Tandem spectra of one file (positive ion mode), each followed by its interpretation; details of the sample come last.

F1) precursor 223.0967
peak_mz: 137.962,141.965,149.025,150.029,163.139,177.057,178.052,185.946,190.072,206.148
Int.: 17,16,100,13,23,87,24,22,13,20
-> The ion is C12H15O4+. A better scan would help confirm this. Some main peaks are unassigned, so the spectrum may be mixed. RT = 4.7 min

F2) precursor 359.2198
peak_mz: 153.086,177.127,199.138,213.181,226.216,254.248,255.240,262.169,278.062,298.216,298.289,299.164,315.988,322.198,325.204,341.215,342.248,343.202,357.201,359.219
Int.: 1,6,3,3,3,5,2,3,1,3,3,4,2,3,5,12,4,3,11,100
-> Ion formula probably C20H32NaO4+. A better scan would help confirm this. RT = 4.8 min

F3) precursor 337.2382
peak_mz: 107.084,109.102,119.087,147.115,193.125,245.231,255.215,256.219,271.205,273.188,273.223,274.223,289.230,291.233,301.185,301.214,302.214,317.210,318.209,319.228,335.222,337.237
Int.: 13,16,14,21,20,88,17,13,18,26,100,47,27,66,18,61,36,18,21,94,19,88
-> C20H33O4+; most likely C20H32O4 as [M+H]+. No structure assigned. RT = 4.8 min

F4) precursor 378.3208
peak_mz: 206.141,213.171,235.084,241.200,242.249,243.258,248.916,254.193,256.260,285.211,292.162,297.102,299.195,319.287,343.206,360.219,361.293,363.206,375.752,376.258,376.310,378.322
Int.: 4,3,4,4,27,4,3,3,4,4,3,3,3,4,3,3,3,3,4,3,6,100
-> Mass differences fit NH3 to 361.293. Candidate ion formulas, none certain: C20H44NO5+ (37% of fragment height). RT = 4.8 min

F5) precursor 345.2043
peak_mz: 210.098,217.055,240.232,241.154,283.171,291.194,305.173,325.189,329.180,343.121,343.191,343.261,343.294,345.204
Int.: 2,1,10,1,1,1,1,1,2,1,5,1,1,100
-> Ion formula probably C19H30NaO4+. This ion alone may not settle the call. RT = 4.8 min

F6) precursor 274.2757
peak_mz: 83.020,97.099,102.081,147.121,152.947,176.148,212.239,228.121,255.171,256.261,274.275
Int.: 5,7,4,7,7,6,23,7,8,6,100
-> Ion formula probably C16H36NO2+. A better scan would help confirm this. RT = 4.8 min

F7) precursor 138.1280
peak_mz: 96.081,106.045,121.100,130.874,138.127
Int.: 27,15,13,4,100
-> C9H16N+; most likely C9H15N as [M+H]+. No structure assigned. (p = 0.88). RT = 4.8 min.
Assigned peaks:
- m/z 96.081 C6H10N+ (loss of C3H6)
- m/z 121.100 C9H13+ (loss of NH3)
- m/z 138.127 precursor
Structure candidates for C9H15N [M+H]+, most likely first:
- Triallylamine, C=CCN(CC=C)CC=C, p=38%
- 4-ethenylhepta-1,6-dien-4-amine, C=CCC(N)(C=C)CC=C, p=6%
- not listed, p=56%

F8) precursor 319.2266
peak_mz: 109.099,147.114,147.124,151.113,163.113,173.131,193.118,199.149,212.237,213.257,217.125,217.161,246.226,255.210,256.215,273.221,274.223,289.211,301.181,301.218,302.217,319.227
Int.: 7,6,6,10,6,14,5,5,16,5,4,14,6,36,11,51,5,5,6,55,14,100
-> C20H31O3+; most likely C20H30O3 as [M+H]+. No structure assigned. (p = 0.79). RT = 4.8 min.
Assigned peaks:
- m/z 109.099 C8H13+
- m/z 151.113 C10H15O+ (loss of C10H16O2)
- m/z 163.113 C11H15O+ (loss of C9H16O2)
- m/z 173.131 C13H17+ (loss of C7H14O3)
- m/z 199.149 C15H19+ (loss of C5H12O3)
- m/z 255.210 C19H27+ (loss of CH2O2 + H2O)
- m/z 273.221 C19H29O+ (loss of CH2O2)
- m/z 301.218 C20H29O2+ (loss of H2O)
- m/z 319.227 precursor

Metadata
Organism or sample type: Homo sapiens
Instrument: maXis
Preparation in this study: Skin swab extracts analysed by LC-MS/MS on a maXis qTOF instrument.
Sample metadata: material: skin swab extract
Data set: skin swabs
Repository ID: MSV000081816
